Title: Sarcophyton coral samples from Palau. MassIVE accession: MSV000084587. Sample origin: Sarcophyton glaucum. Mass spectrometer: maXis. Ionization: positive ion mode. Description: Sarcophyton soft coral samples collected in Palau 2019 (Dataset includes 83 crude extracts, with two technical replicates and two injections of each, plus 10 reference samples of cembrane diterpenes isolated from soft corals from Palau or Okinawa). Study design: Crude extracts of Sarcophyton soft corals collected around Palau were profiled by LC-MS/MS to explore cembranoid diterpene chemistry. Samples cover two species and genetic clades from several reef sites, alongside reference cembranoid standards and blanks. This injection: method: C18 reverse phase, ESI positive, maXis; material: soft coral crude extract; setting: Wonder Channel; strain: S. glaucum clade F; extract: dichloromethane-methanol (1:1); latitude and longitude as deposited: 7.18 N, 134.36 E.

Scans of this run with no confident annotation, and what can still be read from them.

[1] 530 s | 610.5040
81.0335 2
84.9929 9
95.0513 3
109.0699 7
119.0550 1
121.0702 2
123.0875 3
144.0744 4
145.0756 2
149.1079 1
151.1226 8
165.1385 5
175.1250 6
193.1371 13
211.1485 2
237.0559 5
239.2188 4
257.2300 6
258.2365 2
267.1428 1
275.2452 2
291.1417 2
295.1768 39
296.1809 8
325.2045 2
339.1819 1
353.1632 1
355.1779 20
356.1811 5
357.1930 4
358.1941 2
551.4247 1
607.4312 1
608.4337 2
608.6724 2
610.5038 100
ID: Low-mass fragments fit 165.1385 C10H17N2+, 151.1226 C9H15N2+, 81.0335 C5H5O+. Formula: undetermined. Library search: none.

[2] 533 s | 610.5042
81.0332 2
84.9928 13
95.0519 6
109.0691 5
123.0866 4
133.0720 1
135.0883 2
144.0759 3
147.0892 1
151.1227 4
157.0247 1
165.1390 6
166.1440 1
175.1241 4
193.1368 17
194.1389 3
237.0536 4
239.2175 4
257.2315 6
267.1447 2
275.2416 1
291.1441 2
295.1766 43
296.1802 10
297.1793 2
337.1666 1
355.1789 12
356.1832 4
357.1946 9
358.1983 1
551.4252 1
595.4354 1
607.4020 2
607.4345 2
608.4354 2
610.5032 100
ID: Low-mass fragments fit 165.1390 C10H17N2+, 151.1227 C9H15N2+. Formula: undetermined. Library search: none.

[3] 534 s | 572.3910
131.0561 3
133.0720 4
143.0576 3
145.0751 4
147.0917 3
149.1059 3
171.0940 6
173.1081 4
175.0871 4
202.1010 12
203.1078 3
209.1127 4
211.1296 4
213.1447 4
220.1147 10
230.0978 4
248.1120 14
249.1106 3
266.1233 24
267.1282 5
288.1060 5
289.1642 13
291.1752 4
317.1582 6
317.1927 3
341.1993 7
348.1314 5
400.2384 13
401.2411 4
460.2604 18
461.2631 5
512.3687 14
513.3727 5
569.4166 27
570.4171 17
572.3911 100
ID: Losses from the precursor: C2H4O2 to 512.3687. Formula: undetermined. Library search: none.
